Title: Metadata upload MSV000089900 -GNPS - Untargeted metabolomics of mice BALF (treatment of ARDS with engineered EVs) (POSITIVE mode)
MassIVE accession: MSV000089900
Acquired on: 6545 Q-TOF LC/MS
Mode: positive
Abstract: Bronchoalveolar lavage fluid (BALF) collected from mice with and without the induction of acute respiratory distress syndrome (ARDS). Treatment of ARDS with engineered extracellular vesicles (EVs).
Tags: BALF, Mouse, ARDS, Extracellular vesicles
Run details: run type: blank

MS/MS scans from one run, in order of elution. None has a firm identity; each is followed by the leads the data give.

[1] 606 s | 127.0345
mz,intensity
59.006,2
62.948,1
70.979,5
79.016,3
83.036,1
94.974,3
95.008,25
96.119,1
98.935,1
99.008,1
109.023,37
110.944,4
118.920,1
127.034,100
Mass differences fit H2O to 109.023, CH4O to 95.008.

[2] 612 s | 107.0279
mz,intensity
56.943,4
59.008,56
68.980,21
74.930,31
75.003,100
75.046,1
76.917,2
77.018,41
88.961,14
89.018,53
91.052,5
Mass differences fit H2O to 89.018, CH2O to 77.018.

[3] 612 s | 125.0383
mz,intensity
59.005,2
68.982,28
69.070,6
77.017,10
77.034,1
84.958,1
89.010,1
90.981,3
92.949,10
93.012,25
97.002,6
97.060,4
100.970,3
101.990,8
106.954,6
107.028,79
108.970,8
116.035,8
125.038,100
Reads as aluminium adduct ion (AlC2H10O4+).

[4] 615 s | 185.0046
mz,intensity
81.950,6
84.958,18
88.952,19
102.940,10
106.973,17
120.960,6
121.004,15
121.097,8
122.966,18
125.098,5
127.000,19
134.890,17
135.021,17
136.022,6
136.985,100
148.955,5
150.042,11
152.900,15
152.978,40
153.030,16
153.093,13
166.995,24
Mass differences fit H2O to 166.995, CH4O to 152.978.

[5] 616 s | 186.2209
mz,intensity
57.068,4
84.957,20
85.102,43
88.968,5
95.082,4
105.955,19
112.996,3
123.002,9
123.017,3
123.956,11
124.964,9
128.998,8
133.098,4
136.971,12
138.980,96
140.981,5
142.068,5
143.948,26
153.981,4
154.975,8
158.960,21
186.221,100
Ion formula probably C12H28N+. This scan alone may not settle the call. Some main peaks are unassigned, so the spectrum may be mixed.

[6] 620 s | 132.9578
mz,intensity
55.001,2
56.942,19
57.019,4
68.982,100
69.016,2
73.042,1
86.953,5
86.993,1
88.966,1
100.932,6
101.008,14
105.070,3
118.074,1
Reads as inorganic or metal-containing ion.

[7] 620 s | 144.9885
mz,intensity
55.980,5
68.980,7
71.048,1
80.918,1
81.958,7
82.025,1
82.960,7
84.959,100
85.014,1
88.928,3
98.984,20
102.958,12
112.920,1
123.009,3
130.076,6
Reads as inorganic or metal-containing ion.

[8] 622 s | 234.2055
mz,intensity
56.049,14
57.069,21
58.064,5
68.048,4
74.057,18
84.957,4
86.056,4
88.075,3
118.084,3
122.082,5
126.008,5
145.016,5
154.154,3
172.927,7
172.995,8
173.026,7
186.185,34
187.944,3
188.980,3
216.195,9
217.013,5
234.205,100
Likely formula C12H27NO3 ([M+H]+, ion C12H28NO3+). Class: Organonitrogen compounds.
Peak assignments: 56.049 C3H6N+; 57.069 C4H9+; 58.064 C3H8N+; 68.048 C4H6N+; 88.075 C4H10NO+; 122.082 C4H12NO3+; 186.185 C11H24NO+ (CH4O2 lost); 216.195 C12H26NO2+ (H2O lost); 234.205 C12H28NO3+ precursor
Candidates for C12H27NO3 [M+H]+, with the chance of each: 0.52 N,N-bis(2-hydroxyethyl)octan-1-amine oxide, CCCCCCCC[N+]([O-])(CCO)CCO; 0.03 CCCCC(CC)C[N+]([O-])(CCO)CCO (in silico); 0.45 something else

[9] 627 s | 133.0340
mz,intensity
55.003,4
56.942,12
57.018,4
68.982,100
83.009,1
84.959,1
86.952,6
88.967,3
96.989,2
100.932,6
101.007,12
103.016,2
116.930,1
Reads as magnesium adduct ion (MgC3H9O4+).

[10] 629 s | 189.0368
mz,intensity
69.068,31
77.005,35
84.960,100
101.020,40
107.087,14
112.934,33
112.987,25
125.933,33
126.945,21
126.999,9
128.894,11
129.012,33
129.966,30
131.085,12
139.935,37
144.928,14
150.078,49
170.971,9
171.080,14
Not annotated.

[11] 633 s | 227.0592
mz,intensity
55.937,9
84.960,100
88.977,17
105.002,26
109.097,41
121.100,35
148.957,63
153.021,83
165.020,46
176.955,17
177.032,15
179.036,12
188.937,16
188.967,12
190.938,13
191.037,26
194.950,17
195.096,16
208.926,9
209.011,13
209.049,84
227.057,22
Ion formula probably C8H11N4O2S+. This scan alone may not settle the call. Some main peaks are unassigned, so the spectrum may be mixed.

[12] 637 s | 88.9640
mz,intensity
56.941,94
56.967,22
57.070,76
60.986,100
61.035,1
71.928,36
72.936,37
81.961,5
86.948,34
Reads as inorganic or metal-containing ion.

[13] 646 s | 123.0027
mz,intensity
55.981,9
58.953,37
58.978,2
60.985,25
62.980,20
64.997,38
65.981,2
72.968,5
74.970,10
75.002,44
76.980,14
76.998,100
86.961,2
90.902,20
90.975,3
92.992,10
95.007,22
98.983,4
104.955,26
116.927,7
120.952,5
Reads as inorganic or metal-containing ion. This scan alone may not settle the call.

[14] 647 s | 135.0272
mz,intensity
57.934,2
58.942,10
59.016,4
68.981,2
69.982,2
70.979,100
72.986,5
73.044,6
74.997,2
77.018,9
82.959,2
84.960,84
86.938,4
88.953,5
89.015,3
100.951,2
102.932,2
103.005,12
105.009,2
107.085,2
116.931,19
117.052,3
Reads as inorganic or metal-containing ion.

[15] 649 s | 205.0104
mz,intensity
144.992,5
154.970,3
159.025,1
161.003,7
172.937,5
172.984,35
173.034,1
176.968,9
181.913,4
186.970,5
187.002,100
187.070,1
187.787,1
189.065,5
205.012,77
Ion formula probably C3H10O8P+. This ion alone may not settle the call.
Peak assignments: 172.984 C2H6O7P+ (CH4O lost); 187.002 C3H8O7P+ (H2O lost); 205.012 C3H10O8P+ precursor

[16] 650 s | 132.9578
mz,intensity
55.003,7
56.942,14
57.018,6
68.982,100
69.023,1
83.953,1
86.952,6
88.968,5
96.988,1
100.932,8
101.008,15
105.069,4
Reads as inorganic or metal-containing ion.

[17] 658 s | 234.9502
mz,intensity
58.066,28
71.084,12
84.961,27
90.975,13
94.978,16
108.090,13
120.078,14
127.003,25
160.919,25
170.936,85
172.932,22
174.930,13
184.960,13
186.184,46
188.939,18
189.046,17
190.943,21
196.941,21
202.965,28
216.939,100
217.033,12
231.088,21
Mass differences fit H2O to 216.939, C2H4O2 to 174.930.

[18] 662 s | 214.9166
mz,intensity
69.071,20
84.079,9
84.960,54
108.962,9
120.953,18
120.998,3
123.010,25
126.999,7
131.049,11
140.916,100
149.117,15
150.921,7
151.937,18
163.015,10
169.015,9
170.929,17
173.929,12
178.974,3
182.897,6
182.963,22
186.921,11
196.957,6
Mass differences fit CO to 186.921, C2H2O3 to 140.916.

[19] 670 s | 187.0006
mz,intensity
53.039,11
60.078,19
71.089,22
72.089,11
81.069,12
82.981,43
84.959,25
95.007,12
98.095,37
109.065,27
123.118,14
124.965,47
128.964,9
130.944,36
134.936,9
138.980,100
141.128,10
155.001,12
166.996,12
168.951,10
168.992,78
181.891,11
Ion formula probably C3H8O7P+. Some main peaks are unassigned, so the spectrum may be mixed.

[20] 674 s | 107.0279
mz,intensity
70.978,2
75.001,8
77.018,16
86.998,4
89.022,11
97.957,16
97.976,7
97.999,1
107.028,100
Mass differences fit CH2O to 77.018, CH4O to 75.001.

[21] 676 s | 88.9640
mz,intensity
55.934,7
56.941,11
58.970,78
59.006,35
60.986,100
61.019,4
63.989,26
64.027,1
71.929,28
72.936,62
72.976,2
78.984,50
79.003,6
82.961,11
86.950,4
Reads as inorganic or metal-containing ion. This scan alone may not settle the call.

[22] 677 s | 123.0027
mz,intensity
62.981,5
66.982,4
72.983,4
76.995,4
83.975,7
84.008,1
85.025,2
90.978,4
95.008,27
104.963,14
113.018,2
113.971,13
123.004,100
Mass differences fit CO to 95.008, C2H4O2 to 62.981.
